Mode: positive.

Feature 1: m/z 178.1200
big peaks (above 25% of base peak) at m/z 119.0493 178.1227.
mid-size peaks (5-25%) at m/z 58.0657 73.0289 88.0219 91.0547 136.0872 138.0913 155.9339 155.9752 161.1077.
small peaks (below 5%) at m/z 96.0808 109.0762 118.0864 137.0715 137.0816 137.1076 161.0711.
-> Ion C11H16NO+, likely [M+H]+ of C11H15NO; structure open. (p = 0.86). Retention time: 333 s.
Peaks: 58.0657 = C3H8N+ | 91.0547 = C7H7+ loss of C4H9NO | 96.0808 = C6H10N+ loss of C5H6O | 119.0493 = C8H7O+ loss of C3H9N | 138.0913 = C8H12NO+ loss of C3H4 | 178.1227 = C11H16NO+ (precursor)

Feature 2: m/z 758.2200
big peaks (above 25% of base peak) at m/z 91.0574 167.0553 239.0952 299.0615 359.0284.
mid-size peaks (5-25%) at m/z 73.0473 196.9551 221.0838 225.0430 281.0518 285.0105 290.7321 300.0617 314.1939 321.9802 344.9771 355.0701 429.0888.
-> Likely siloxane background ion. (p = 0.95). Retention time: 447 s.

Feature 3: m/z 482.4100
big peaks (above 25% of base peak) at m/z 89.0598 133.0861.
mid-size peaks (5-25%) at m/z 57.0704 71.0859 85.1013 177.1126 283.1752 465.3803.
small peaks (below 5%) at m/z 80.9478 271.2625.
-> Fragments with one fitting formula: 89.0598 C4H9O2+, 85.1013 C6H13+, 71.0859 C5H11+, 57.0704 C4H9+. Possible markers: 89.0598 (polyethylene glycol unit). No formula scored well. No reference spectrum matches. Retention time: 310 s.

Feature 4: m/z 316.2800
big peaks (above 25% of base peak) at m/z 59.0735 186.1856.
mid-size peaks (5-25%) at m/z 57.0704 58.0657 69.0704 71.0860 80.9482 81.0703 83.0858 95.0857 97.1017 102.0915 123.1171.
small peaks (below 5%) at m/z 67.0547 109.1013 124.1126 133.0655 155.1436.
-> Fragments with one fitting formula: 102.0915 C5H12NO+, 97.1017 C7H13+, 95.0857 C7H11+, 83.0858 C6H11+, 81.0703 C6H9+, 71.0860 C5H11+, 69.0704 C5H9+, 58.0657 C3H8N+, 57.0704 C4H9+. No formula scored well. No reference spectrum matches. Retention time: 227 s.

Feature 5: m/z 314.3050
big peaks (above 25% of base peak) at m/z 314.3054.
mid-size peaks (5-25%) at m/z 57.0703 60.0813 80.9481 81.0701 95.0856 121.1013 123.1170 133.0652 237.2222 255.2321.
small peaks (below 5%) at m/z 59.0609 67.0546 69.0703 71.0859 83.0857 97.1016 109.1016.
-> Ion formula probably C19H40NO2+. (p = 0.61). Retention time: 229 s.
Chance of each structure for C19H40NO2 [M]+: trimethyl(2-tetradecanoyloxyethyl)azanium, CCCCCCCCCCCCCC(=O)OCC[N+](C)(C)C: 0.10 | not listed: 0.90
Peaks: 57.0703 = C4H9+ | 60.0813 = C3H10N+ | 67.0546 = C5H7+ | 69.0703 = C5H9+ | 71.0859 = C5H11+ | 81.0701 = C6H9+ | 83.0857 = C6H11+ | 95.0856 = C7H11+ | 97.1016 = C7H13+ | 109.1016 = C8H13+ | 121.1013 = C9H13+ | 123.1170 = C9H15+ | 237.2222 = C16H29O+ loss of C3H11NO | 255.2321 = C16H31O2+ loss of C3H9N | 314.3054 = C19H40NO2+ (precursor)

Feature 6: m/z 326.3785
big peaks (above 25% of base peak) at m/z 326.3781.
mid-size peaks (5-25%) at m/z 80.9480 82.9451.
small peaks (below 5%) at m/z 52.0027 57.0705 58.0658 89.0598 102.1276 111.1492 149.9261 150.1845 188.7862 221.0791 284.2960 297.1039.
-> Fragments with one fitting formula: 102.1276 C6H16N+, 89.0598 C4H9O2+, 58.0658 C3H8N+, 57.0705 C4H9+. No formula scored well. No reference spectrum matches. Retention time: 334 s.

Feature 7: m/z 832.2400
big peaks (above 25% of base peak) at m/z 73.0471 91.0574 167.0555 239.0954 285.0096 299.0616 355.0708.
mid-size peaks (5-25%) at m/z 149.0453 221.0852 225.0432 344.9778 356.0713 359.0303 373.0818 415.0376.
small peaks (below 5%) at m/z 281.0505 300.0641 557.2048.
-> Likely siloxane background ion. (p = 0.95). Retention time: 359 s.

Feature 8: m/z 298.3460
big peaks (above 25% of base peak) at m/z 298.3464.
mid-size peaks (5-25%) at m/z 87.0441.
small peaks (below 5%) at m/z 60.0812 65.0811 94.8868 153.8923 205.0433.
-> Fragments with one fitting formula: 87.0441 C4H7O2+, 60.0812 C3H10N+. No formula scored well. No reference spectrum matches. Retention time: 403 s.

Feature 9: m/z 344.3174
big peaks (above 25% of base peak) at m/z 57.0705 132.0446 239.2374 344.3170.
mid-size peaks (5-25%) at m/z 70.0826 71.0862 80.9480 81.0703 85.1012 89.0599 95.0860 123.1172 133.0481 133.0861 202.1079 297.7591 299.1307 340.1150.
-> Ion formula probably C20H42NO3+. A better scan would help confirm this. (p = 0.75). Retention time: 227 s.
Peaks: 57.0705 = C4H9+ | 71.0862 = C5H11+ | 81.0703 = C6H9+ | 85.1012 = C6H13+ | 95.0860 = C7H11+ | 123.1172 = C9H15+ | 239.2374 = C16H31O+ | 344.3170 = C20H42NO3+ (precursor)

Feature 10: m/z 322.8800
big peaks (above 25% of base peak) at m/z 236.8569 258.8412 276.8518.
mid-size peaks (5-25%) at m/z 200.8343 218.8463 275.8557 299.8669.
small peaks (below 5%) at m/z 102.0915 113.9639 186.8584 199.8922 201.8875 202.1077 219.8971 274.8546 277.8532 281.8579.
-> Likely inorganic or metal-containing ion. (p = 0.80). Retention time: 496 s.

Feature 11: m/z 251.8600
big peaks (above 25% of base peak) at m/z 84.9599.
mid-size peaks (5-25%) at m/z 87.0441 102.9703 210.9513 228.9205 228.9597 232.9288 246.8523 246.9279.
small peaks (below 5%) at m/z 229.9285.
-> Likely inorganic or metal-containing ion. (p = 0.80). Retention time: 513 s.

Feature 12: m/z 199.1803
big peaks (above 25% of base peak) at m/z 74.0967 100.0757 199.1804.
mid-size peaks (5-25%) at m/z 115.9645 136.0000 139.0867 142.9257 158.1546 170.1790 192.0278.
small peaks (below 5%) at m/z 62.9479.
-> Ion C11H23N2O+, likely [M+H]+ of C11H22N2O; structure open. (p = 0.84). Retention time: 382 s.
Chance of each structure for C11H22N2O [M+H]+: 3-cyclohexyl-1,1-diethylurea, CCN(CC)C(=O)NC1CCCCC1: 0.36 | not listed: 0.64
Peaks: 74.0967 = C4H12N+ | 100.0757 = C5H10NO+ loss of C6H13N | 158.1546 = C9H20NO+ loss of C2H3N | 199.1804 = C11H23N2O+ (precursor)

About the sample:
Source given for the study: environmental samples
Instrument: Q Exactive
Preparation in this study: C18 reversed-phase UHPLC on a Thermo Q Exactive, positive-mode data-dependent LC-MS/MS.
Sample: method: C18 reversed-phase UHPLC, Q Exactive, positive mode
Study: EMP 500 Metabolomics
